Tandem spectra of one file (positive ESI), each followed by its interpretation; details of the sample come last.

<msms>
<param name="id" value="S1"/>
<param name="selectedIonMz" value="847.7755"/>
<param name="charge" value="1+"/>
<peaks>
<pt mz="265.253" intensity="1000" ion="C18H33O+"/>
<pt mz="59.050" intensity="962" ion="C3H7O+"/>
<pt mz="283.262" intensity="431" ion="C18H35O2+"/>
<pt mz="247.242" intensity="417" ion="C18H31+"/>
<pt mz="121.101" intensity="372" ion="C9H13+"/>
<pt mz="91.057" intensity="350"/>
<pt mz="95.086" intensity="345" ion="C7H11+"/>
<pt mz="71.086" intensity="330" ion="C5H11+"/>
<pt mz="355.071" intensity="303"/>
<pt mz="81.070" intensity="302" ion="C6H9+"/>
<pt mz="117.091" intensity="291" ion="C6H13O2+"/>
<pt mz="87.044" intensity="279" ion="C4H7O2+"/>
<pt mz="83.086" intensity="279" ion="C6H11+"/>
<pt mz="57.034" intensity="262" ion="C3H5O+"/>
<pt mz="115.076" intensity="239" ion="C6H11O2+"/>
<pt mz="57.071" intensity="238" ion="C4H9+"/>
<pt mz="97.101" intensity="234" ion="C7H13+"/>
<pt mz="359.029" intensity="226"/>
<pt mz="69.070" intensity="218" ion="C5H9+"/>
<pt mz="149.133" intensity="143" ion="C11H17+"/>
<pt mz="157.123" intensity="141" ion="C9H17O2+"/>
<pt mz="285.009" intensity="138"/>
</peaks>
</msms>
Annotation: Best ion formula, uncertain: C54H103O6+. Elutes at 6.3 min.

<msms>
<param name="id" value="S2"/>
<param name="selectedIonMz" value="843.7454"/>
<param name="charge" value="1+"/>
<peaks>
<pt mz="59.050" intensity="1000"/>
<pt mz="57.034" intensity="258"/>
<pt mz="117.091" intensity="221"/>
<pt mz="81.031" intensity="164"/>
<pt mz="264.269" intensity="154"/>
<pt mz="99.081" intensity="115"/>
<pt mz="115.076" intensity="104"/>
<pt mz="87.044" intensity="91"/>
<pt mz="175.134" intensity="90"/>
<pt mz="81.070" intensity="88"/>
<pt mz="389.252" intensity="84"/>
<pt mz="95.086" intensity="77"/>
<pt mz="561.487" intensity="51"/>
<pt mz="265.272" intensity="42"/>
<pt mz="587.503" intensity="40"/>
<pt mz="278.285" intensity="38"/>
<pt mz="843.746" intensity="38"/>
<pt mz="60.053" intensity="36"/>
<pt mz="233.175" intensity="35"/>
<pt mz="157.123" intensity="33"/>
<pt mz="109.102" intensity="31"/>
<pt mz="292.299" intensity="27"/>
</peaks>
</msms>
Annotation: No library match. No formula scored well. Fragments with one fitting formula: 95.086 C7H11+, 87.044 C4H7O2+, 81.070 C6H9+, 59.050 C3H7O+, 57.034 C3H5O+. Elutes at 6.4 min.

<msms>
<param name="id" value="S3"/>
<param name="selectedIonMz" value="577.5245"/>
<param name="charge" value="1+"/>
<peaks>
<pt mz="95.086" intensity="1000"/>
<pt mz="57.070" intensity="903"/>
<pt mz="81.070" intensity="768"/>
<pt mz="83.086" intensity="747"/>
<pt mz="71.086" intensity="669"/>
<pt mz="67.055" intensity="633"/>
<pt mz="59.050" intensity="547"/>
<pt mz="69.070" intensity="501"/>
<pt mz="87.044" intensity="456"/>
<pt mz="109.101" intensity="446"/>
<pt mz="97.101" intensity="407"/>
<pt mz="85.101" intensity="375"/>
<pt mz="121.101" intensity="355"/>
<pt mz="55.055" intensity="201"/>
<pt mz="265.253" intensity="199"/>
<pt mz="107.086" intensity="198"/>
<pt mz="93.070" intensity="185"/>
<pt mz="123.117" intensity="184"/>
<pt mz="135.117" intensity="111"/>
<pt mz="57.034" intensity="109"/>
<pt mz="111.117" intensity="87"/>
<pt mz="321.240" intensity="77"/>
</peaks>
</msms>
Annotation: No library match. No formula scored well. Fragments with one fitting formula: 135.117 C10H15+, 123.117 C9H15+, 121.101 C9H13+, 111.117 C8H15+, 109.101 C8H13+, 107.086 C8H11+, 97.101 C7H13+, 95.086 C7H11+, 93.070 C7H9+, 87.044 C4H7O2+, 85.101 C6H13+, 83.086 C6H11+, 81.070 C6H9+, 71.086 C5H11+, 69.070 C5H9+, 67.055 C5H7+, 59.050 C3H7O+, 57.070 C4H9+, 57.034 C3H5O+, 55.055 C4H7+. Elutes at 6.4 min.

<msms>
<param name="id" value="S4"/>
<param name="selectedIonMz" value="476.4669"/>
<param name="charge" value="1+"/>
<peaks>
<pt mz="89.060" intensity="1000"/>
<pt mz="151.097" intensity="402" ion="C6H15O4+"/>
<pt mz="133.086" intensity="259"/>
<pt mz="71.086" intensity="125" ion="C5H11+"/>
<pt mz="85.102" intensity="68" ion="C6H13+"/>
<pt mz="57.071" intensity="67" ion="C4H9+"/>
<pt mz="294.152" intensity="64"/>
<pt mz="86.998" intensity="59"/>
<pt mz="129.144" intensity="53"/>
<pt mz="101.109" intensity="50"/>
<pt mz="71.910" intensity="48"/>
<pt mz="67.027" intensity="46"/>
<pt mz="58.939" intensity="45"/>
</peaks>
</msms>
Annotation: [M+NH4]+ of C28H58O4; a weak lead is 2-[2-(2-docosoxyethoxy)ethoxy]ethanol, CCCCCCCCCCCCCCCCCCCCCCOCCOCCOCCO or something close to it. Likely class: Organooxygen compounds. (p = 0.66). Elutes at 6.8 min.
Possible structures for C28H58O4 [M+NH4]+ (probability): 2-[2-(2-docosoxyethoxy)ethoxy]ethanol, CCCCCCCCCCCCCCCCCCCCCCOCCOCCOCCO: 66%; 1-[2-[2-(2-undecoxyethoxy)ethoxy]ethoxy]undecane, CCCCCCCCCCCOCCOCCOCCOCCCCCCCCCCC: 4%; none of these: 30%

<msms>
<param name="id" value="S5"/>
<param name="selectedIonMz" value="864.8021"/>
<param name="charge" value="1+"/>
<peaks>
<pt mz="265.253" intensity="1000" ion="C18H33O+"/>
<pt mz="283.263" intensity="623" ion="C18H35O2+"/>
<pt mz="247.242" intensity="372" ion="C18H31+"/>
<pt mz="95.086" intensity="276" ion="C7H11+"/>
<pt mz="57.070" intensity="244" ion="C4H9+"/>
<pt mz="135.117" intensity="202" ion="C10H15+"/>
<pt mz="121.101" intensity="202" ion="C9H13+"/>
<pt mz="71.086" intensity="199" ion="C5H11+"/>
<pt mz="83.086" intensity="199" ion="C6H11+"/>
<pt mz="81.070" intensity="194" ion="C6H9+"/>
<pt mz="97.101" intensity="190" ion="C7H13+"/>
<pt mz="69.070" intensity="182" ion="C5H9+"/>
<pt mz="266.256" intensity="171"/>
<pt mz="149.133" intensity="156" ion="C11H17+"/>
<pt mz="109.101" intensity="150" ion="C8H13+"/>
<pt mz="529.503" intensity="149"/>
<pt mz="163.149" intensity="128" ion="C12H19+"/>
<pt mz="85.101" intensity="123" ion="C6H13+"/>
<pt mz="93.070" intensity="118" ion="C7H9+"/>
<pt mz="153.127" intensity="111" ion="C10H17O+"/>
<pt mz="107.085" intensity="105" ion="C8H11+"/>
<pt mz="67.055" intensity="102" ion="C5H7+"/>
</peaks>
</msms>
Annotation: Best ion formula, uncertain: C54H106NO6+. Elutes at 6.8 min.

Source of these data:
Organism: Homo sapiens
Instrument: Q Exactive
Method: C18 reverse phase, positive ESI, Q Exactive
Material: feces
Time: day 8
Extract: ethanol-water (9:1)
